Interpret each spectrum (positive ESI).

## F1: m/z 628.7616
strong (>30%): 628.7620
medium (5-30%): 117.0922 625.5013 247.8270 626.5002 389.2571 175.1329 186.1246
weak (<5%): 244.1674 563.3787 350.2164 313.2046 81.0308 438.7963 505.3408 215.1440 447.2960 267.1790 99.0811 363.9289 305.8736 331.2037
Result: Likely inorganic or metal-containing ion. This scan alone may not settle the call. (p = 0.78). Retention time: 570 s.

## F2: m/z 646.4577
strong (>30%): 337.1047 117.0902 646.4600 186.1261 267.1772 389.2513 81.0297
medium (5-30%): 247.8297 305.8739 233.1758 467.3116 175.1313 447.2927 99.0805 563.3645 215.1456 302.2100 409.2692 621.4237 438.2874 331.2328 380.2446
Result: Small ions: 99.0805 C6H11O+. Retention time: 584 s.

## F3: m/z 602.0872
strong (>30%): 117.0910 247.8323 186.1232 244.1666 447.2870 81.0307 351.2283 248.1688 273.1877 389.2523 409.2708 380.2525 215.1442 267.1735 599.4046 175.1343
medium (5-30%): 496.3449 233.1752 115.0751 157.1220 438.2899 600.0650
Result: Small ions: 117.0910 C6H13O2+. Retention time: 565 s.

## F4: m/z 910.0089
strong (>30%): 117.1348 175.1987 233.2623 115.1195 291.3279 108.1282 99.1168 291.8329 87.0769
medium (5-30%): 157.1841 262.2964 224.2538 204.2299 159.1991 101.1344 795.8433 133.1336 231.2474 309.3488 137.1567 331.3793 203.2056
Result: Small ions: 133.1336 C6H17N2O+, 99.1168 C7H15+. Retention time: 574 s.

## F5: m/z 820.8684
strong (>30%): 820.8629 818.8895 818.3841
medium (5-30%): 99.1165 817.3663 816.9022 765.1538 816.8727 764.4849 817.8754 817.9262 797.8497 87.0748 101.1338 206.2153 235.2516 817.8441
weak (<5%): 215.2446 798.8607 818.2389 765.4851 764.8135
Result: Small ions: 99.1165 C7H15+. Retention time: 577 s.

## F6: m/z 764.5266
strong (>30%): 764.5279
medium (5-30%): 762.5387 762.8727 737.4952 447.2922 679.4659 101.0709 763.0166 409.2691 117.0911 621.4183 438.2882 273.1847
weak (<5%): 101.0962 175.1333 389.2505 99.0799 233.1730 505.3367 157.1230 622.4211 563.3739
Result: Small ions: 157.1230 C9H17O2+, 117.0911 C6H13O2+, 101.0962 C6H13O+, 101.0709 C4H9N2O+. Retention time: 566 s.

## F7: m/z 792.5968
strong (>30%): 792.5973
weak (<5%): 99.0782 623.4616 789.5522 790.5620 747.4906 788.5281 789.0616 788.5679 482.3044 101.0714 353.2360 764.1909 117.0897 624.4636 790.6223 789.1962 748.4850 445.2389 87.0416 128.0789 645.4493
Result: Best ion formula, uncertain: C44H83NNaO9+. Another ion of the same compound would help confirm this. Retention time: 580 s.

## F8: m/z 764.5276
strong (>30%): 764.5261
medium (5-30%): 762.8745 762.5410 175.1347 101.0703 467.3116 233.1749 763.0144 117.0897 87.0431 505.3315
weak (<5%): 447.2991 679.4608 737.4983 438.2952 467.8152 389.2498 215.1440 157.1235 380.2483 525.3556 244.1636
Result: Small ions: 101.0703 C4H9N2O+, 87.0431 C4H7O2+. Retention time: 567 s.

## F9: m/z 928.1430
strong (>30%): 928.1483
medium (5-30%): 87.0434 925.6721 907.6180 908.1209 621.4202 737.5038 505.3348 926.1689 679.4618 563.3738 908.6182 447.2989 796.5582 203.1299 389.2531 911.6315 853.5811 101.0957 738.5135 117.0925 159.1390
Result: Small ions: 87.0434 C4H7O2+. Retention time: 581 s.

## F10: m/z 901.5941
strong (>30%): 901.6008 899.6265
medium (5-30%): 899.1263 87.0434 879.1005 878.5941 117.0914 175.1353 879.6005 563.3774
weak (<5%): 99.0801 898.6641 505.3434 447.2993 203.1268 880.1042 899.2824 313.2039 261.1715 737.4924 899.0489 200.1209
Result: Small ions: 117.0914 C6H13O2+, 87.0434 C4H7O2+. Retention time: 569 s.

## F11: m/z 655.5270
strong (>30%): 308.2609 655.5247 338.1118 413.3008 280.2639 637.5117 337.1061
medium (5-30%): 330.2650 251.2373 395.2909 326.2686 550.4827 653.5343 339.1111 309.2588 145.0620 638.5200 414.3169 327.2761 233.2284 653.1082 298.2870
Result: Composition C37H71N2O7+; not identified further. Likely class: Carboxylic acids and derivatives. (p = 1.00). Retention time: 562 s.
Peak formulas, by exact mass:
251.2373 C17H31O+
280.2639 C18H34NO+
309.2588 C23H33+
326.2686 C19H36NO3+
330.2650 C18H36NO4+
395.2909 C22H39N2O4+
413.3008 C22H41N2O5+
550.4827 C34H64NO4+
637.5117 C37H69N2O6+ (loss of H2O)
638.5200 C37H70N2O6+•
655.5247 C37H71N2O7+ (precursor)

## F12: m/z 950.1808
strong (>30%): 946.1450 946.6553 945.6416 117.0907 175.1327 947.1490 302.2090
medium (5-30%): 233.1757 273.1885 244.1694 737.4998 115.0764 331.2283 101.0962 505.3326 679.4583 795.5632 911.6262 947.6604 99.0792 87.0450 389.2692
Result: Small ions: 101.0962 C6H13O+. Retention time: 585 s.

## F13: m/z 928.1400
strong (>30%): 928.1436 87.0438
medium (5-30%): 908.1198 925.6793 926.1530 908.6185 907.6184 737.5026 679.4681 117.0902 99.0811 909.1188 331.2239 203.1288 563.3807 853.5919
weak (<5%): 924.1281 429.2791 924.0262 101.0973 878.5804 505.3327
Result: Small ions: 99.0811 C6H11O+, 87.0438 C4H7O2+. Retention time: 582 s.

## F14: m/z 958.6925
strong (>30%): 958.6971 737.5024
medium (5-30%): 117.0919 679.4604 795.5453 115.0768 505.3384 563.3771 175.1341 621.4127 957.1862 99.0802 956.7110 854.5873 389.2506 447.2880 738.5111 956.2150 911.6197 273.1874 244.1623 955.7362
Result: Not annotated. Retention time: 584 s.

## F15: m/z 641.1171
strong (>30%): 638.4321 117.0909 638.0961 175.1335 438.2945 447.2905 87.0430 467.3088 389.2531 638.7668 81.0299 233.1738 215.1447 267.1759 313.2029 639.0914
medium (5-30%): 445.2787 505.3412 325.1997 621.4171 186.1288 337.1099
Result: Best ion formula, uncertain: C30H25O16+. This scan alone may not settle the call. Some main peaks are unassigned, so the spectrum may be mixed. Retention time: 584 s.

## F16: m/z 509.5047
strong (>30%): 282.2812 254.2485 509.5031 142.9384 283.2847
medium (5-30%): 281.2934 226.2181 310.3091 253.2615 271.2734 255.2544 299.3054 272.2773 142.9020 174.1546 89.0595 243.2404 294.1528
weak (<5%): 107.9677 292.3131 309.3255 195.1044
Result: Composition C32H65N2O2+; not identified further. This scan alone may not settle the call. Retention time: 582 s.

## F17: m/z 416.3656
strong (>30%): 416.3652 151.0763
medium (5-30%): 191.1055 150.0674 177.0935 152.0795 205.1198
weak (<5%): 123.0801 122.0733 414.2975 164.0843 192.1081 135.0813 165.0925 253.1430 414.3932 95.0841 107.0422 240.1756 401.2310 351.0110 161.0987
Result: Candidate ion formulas, none certain: C24H51NO2P+, score 0.09. Retention time: 565 s.

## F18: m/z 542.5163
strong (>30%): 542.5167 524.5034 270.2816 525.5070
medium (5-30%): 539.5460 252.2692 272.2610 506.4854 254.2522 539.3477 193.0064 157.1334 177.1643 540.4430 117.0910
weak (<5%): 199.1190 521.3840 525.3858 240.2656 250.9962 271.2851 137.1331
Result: Composition C33H68NO4+; not identified further. This scan alone may not settle the call. Retention time: 565 s.

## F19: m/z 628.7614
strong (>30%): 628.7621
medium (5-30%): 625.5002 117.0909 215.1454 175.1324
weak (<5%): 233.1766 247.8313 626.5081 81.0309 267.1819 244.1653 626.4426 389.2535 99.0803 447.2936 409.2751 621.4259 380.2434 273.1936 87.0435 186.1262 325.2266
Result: Likely inorganic or metal-containing ion. This scan alone may not settle the call. (p = 0.78). Retention time: 571 s.

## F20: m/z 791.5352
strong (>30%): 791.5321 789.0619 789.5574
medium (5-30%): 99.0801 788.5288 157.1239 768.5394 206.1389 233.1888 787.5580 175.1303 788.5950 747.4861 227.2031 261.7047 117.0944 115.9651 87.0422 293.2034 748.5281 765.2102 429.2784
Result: Losses from the precursor: HNCO to 748.5281. Retention time: 567 s.

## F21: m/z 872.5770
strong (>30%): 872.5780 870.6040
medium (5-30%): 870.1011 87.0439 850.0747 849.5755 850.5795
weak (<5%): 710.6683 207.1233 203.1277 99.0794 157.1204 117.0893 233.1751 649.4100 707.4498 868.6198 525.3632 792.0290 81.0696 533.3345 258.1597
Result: Small ions: 87.0439 C4H7O2+, 81.0696 C6H9+. Retention time: 563 s.

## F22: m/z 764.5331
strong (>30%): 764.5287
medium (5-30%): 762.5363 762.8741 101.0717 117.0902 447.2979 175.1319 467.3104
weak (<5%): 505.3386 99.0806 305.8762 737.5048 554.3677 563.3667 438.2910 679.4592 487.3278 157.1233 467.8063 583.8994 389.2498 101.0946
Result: Small ions: 101.0717 C4H9N2O+, 99.0806 C6H11O+. Retention time: 569 s.

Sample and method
Species: Homo sapiens
MS platform: maXis
This injection: material: feces
Dataset: Danone fermentation study
